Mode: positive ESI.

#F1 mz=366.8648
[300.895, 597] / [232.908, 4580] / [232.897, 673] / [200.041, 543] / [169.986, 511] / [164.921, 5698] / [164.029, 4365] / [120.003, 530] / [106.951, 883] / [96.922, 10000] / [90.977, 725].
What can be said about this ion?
Reads as inorganic or metal-containing ion. (p = 0.80). Elutes at 14 s.

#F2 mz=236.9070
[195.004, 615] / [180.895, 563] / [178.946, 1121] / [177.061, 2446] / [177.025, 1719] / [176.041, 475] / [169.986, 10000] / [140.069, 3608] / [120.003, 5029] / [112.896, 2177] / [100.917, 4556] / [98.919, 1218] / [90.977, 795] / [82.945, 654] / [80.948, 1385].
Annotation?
Reads as inorganic or metal-containing ion. This scan alone may not settle the call. (p = 0.78). Elutes at 14 s.

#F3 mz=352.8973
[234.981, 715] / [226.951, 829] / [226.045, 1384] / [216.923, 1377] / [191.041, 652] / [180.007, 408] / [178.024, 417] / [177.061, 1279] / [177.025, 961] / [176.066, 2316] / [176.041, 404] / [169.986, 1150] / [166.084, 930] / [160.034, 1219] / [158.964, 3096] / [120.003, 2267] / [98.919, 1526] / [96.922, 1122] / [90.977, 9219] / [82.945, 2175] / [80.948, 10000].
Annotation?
Reads as inorganic or metal-containing ion. (p = 0.80). Elutes at 15 s.

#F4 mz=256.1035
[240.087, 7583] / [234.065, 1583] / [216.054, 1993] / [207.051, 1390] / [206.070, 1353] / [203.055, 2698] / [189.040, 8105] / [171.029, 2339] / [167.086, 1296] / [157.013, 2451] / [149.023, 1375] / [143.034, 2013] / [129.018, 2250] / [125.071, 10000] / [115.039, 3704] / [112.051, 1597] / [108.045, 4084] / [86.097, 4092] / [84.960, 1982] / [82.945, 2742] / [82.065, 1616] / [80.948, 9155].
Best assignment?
The ion is C8H18NO8+. This scan alone may not settle the call. Elutes at 21 s.

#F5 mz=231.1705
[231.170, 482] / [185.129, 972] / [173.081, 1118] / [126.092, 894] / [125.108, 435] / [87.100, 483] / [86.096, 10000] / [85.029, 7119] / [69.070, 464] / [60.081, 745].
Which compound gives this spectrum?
C11H23N2O3+; most likely C11H22N2O3 as [M+H]+. No structure assigned. Likely class: Carboxylic acids and derivatives. (p = 0.94). Elutes at 40 s.
Chance of each structure for C11H22N2O3 [M+H]+: 0.11 H-Ile-Val-OH, CCC(C)C(N)C(=O)NC(C(=O)O)C(C)C | 0.05 Leucylvaline, CC(C)CC(N)C(=O)NC(C(=O)O)C(C)C | 0.84 not listed
Annotated peaks: 231.170 C11H23N2O3+ (precursor) | 185.129 C9H17N2O2+ (loss of C2H6O) | 126.092 C7H12NO+ (loss of C4H11NO2) | 125.108 C7H13N2+ (loss of C4H10O3) | 86.096 C5H12N+ (loss of C6H11NO3) | 85.029 C4H5O2+ (loss of C7H18N2O) | 69.070 C5H9+ (loss of C6H14N2O3) | 60.081 C3H10N+ (loss of C8H13NO3)

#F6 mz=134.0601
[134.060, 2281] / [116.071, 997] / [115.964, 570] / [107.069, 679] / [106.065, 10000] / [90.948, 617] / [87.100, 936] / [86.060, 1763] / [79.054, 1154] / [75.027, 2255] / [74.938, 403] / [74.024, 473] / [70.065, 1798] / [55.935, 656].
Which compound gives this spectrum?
C8H8NO+; most likely C8H7NO as [M+H]+. No structure assigned. (p = 0.81). Elutes at 42 s.
Annotated peaks: 134.060 C8H8NO+ (precursor) | 106.065 C7H8N+ (loss of CO) | 79.054 C6H7+ (loss of C2HNO)

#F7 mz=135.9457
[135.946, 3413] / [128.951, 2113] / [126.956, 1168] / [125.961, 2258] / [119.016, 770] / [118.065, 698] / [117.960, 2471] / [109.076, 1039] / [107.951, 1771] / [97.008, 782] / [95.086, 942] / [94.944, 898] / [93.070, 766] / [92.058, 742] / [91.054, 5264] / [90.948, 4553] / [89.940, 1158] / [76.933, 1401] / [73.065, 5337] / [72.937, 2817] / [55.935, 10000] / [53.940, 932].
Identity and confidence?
Reads as iron adduct ion (FeC2H3NONa+). (p = 0.97). Elutes at 52 s.

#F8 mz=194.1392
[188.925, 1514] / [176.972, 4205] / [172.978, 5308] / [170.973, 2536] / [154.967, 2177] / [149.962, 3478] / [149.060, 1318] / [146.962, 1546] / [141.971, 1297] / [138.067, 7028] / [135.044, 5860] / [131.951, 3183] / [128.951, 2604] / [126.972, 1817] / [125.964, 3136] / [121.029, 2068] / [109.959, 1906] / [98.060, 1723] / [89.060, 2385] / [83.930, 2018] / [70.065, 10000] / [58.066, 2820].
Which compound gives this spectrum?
Low-mass fragments fit 89.060 C4H9O2+, 58.066 C3H8N+. Often a marker: 89.060 (polyethylene glycol unit); isomers are possible. Elutes at 54 s.

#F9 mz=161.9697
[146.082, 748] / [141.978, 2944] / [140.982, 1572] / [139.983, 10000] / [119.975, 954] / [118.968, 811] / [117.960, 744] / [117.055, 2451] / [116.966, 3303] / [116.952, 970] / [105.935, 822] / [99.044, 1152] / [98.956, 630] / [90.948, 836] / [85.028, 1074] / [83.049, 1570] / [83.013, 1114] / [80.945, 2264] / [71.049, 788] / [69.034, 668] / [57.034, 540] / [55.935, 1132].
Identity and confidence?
Reads as inorganic or metal-containing ion. (p = 0.80). Elutes at 70 s.

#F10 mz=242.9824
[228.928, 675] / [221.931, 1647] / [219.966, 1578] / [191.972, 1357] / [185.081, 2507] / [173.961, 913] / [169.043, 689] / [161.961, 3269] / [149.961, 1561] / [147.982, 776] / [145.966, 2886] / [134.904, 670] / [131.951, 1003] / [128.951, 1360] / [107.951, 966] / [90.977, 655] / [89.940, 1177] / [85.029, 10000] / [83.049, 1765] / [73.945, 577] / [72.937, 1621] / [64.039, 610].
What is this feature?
Reads as inorganic or metal-containing ion. (p = 0.80). Elutes at 72 s.

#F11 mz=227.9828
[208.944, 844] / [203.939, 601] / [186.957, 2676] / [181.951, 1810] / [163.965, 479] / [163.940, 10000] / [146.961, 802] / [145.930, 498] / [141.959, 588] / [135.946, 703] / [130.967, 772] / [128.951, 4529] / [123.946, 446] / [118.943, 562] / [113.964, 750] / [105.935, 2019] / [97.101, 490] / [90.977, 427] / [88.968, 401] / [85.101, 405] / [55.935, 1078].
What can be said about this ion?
Reads as inorganic or metal-containing ion. (p = 0.80). Elutes at 87 s.

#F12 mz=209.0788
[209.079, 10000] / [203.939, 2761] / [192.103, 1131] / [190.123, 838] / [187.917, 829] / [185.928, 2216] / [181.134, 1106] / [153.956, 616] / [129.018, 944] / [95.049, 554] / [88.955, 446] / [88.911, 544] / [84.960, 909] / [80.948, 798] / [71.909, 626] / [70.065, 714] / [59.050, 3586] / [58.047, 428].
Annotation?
Low-mass fragments fit 129.018 C5H5O4+, 95.049 C6H7O+, 70.065 C4H8N+, 59.050 C3H7O+. Often a marker: 70.065 (proline immonium); isomers are possible. Elutes at 129 s.

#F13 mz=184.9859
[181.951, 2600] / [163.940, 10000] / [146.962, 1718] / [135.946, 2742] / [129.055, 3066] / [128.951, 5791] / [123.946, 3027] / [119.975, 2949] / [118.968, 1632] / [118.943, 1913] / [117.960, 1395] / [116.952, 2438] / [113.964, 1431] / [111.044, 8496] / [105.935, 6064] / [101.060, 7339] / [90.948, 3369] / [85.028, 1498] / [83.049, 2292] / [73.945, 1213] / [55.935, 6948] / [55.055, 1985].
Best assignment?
Reads as inorganic or metal-containing ion. (p = 0.80). Elutes at 133 s.

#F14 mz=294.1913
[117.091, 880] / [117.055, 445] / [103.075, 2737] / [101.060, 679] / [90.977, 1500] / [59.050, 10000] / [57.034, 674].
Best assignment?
Ion formula probably C13H28NO6+. (p = 0.57). Elutes at 167 s.
Annotated peaks: 117.091 C6H13O2+ (loss of C7H15NO4) | 117.055 C5H9O3+ (loss of C8H19NO3) | 103.075 C5H11O2+ (loss of C8H17NO4) | 101.060 C5H9O2+ (loss of C8H19NO4) | 59.050 C3H7O+ | 57.034 C3H5O+

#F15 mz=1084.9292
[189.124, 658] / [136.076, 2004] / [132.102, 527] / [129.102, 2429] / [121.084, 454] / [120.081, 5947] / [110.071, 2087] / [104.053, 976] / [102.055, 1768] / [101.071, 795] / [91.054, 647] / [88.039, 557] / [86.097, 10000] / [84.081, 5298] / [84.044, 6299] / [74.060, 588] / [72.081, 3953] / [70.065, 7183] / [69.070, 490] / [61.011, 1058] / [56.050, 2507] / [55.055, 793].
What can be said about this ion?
Low-mass fragments fit 136.076 C8H10NO+, 132.102 C6H14NO2+, 129.102 C6H13N2O+, 120.081 C8H10N+, 110.071 C5H8N3+, 102.055 C4H8NO2+, 101.071 C4H9N2O+, 91.054 C7H7+, 88.039 C3H6NO2+, 86.097 C5H12N+, 84.081 C5H10N+, 84.044 C4H6NO+, 74.060 C3H8NO+, 72.081 C4H10N+, 70.065 C4H8N+, 56.050 C3H6N+, 55.055 C4H7+. Often a marker: 136.076 (tyrosine immonium), 120.081 (phenylalanine immonium), 110.071 (histidine immonium); isomers are possible. Elutes at 218 s.

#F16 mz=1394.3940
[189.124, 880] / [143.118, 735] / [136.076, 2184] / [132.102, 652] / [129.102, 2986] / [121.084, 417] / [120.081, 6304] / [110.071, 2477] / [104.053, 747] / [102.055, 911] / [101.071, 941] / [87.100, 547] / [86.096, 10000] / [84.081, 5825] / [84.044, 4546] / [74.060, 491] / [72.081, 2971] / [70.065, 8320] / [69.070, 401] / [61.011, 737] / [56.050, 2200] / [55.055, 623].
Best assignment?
Low-mass fragments fit 143.118 C7H15N2O+, 136.076 C8H10NO+, 132.102 C6H14NO2+, 129.102 C6H13N2O+, 120.081 C8H10N+, 110.071 C5H8N3+, 102.055 C4H8NO2+, 101.071 C4H9N2O+, 86.096 C5H12N+, 84.081 C5H10N+, 84.044 C4H6NO+, 72.081 C4H10N+, 70.065 C4H8N+, 56.050 C3H6N+, 55.055 C4H7+. Often a marker: 136.076 (tyrosine immonium), 120.081 (phenylalanine immonium), 110.071 (histidine immonium); isomers are possible. Elutes at 220 s.

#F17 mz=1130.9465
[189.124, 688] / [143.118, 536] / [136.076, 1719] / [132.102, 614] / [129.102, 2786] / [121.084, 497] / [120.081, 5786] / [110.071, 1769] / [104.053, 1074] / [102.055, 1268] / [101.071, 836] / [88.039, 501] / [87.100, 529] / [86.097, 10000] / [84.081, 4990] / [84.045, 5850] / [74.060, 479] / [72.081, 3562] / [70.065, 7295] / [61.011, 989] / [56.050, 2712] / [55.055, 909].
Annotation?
Low-mass fragments fit 143.118 C7H15N2O+, 136.076 C8H10NO+, 132.102 C6H14NO2+, 129.102 C6H13N2O+, 120.081 C8H10N+, 110.071 C5H8N3+, 102.055 C4H8NO2+, 101.071 C4H9N2O+, 88.039 C3H6NO2+, 86.097 C5H12N+, 84.081 C5H10N+, 84.045 C4H6NO+, 72.081 C4H10N+, 70.065 C4H8N+, 56.050 C3H6N+, 55.055 C4H7+. Often a marker: 136.076 (tyrosine immonium), 120.081 (phenylalanine immonium), 110.071 (histidine immonium); isomers are possible. Elutes at 221 s.

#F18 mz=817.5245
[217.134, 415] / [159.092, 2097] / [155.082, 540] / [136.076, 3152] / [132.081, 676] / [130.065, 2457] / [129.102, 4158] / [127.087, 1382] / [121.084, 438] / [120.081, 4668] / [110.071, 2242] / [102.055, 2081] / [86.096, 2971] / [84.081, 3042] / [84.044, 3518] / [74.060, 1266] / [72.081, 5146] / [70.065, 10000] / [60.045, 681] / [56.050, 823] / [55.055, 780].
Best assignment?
Low-mass fragments fit 159.092 C10H11N2+, 155.082 C7H11N2O2+, 136.076 C8H10NO+, 132.081 C9H10N+, 130.065 C9H8N+, 129.102 C6H13N2O+, 127.087 C6H11N2O+, 120.081 C8H10N+, 110.071 C5H8N3+, 102.055 C4H8NO2+, 86.096 C5H12N+, 84.081 C5H10N+, 84.044 C4H6NO+, 74.060 C3H8NO+, 72.081 C4H10N+, 70.065 C4H8N+, 60.045 C2H6NO+, 56.050 C3H6N+, 55.055 C4H7+. Often a marker: 159.092 (tryptophan immonium), 136.076 (tyrosine immonium), 130.065 (indole methylene); isomers are possible. Elutes at 225 s.

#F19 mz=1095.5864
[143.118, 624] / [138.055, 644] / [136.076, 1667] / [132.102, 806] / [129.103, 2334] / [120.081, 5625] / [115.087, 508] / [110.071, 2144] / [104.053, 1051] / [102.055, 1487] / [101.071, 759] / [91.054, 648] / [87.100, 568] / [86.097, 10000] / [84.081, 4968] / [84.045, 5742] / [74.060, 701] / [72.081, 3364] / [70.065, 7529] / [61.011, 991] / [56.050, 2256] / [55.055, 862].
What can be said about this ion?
Low-mass fragments fit 143.118 C7H15N2O+, 138.055 C7H8NO2+, 136.076 C8H10NO+, 132.102 C6H14NO2+, 129.103 C6H13N2O+, 120.081 C8H10N+, 115.087 C5H11N2O+, 110.071 C5H8N3+, 102.055 C4H8NO2+, 101.071 C4H9N2O+, 91.054 C7H7+, 86.097 C5H12N+, 84.081 C5H10N+, 84.045 C4H6NO+, 74.060 C3H8NO+, 72.081 C4H10N+, 70.065 C4H8N+, 56.050 C3H6N+, 55.055 C4H7+. Often a marker: 136.076 (tyrosine immonium), 120.081 (phenylalanine immonium), 110.071 (histidine immonium); isomers are possible. Elutes at 227 s.

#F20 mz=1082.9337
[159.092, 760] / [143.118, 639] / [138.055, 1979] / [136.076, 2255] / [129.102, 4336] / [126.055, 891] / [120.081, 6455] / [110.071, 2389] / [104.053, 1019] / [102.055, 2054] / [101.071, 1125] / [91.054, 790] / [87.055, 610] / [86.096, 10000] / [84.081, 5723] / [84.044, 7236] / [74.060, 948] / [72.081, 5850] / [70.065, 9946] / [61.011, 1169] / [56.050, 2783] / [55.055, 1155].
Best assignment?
Low-mass fragments fit 159.092 C10H11N2+, 143.118 C7H15N2O+, 138.055 C7H8NO2+, 136.076 C8H10NO+, 129.102 C6H13N2O+, 126.055 C6H8NO2+, 120.081 C8H10N+, 110.071 C5H8N3+, 102.055 C4H8NO2+, 101.071 C4H9N2O+, 91.054 C7H7+, 87.055 C3H7N2O+, 86.096 C5H12N+, 84.081 C5H10N+, 84.044 C4H6NO+, 74.060 C3H8NO+, 72.081 C4H10N+, 70.065 C4H8N+, 56.050 C3H6N+, 55.055 C4H7+. Often a marker: 136.076 (tyrosine immonium), 120.081 (phenylalanine immonium), 110.071 (histidine immonium); isomers are possible. Elutes at 230 s.

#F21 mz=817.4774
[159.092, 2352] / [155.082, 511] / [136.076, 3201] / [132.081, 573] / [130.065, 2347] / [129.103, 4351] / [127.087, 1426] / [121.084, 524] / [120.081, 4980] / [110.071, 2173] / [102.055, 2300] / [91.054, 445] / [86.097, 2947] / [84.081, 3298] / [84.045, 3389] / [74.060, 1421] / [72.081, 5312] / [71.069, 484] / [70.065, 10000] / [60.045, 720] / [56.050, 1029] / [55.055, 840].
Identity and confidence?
Low-mass fragments fit 159.092 C10H11N2+, 155.082 C7H11N2O2+, 136.076 C8H10NO+, 132.081 C9H10N+, 130.065 C9H8N+, 129.103 C6H13N2O+, 127.087 C6H11N2O+, 120.081 C8H10N+, 110.071 C5H8N3+, 102.055 C4H8NO2+, 86.097 C5H12N+, 84.081 C5H10N+, 84.045 C4H6NO+, 74.060 C3H8NO+, 72.081 C4H10N+, 70.065 C4H8N+, 60.045 C2H6NO+, 56.050 C3H6N+, 55.055 C4H7+. Often a marker: 159.092 (tryptophan immonium), 136.076 (tyrosine immonium), 130.065 (indole methylene); isomers are possible. Elutes at 230 s.

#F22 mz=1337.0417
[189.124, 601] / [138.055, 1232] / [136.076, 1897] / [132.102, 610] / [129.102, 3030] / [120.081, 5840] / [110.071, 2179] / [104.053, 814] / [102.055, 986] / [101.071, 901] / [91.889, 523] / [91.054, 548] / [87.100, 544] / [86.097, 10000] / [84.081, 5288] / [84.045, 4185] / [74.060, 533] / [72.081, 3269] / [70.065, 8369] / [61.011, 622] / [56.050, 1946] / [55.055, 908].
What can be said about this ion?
Low-mass fragments fit 138.055 C7H8NO2+, 136.076 C8H10NO+, 132.102 C6H14NO2+, 129.102 C6H13N2O+, 120.081 C8H10N+, 110.071 C5H8N3+, 102.055 C4H8NO2+, 101.071 C4H9N2O+, 91.054 C7H7+, 86.097 C5H12N+, 84.081 C5H10N+, 84.045 C4H6NO+, 74.060 C3H8NO+, 72.081 C4H10N+, 70.065 C4H8N+, 56.050 C3H6N+, 55.055 C4H7+. Often a marker: 136.076 (tyrosine immonium), 120.081 (phenylalanine immonium), 110.071 (histidine immonium); isomers are possible. Elutes at 233 s.

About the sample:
Species: Homo sapiens
Mass spectrometer: Q Exactive
Study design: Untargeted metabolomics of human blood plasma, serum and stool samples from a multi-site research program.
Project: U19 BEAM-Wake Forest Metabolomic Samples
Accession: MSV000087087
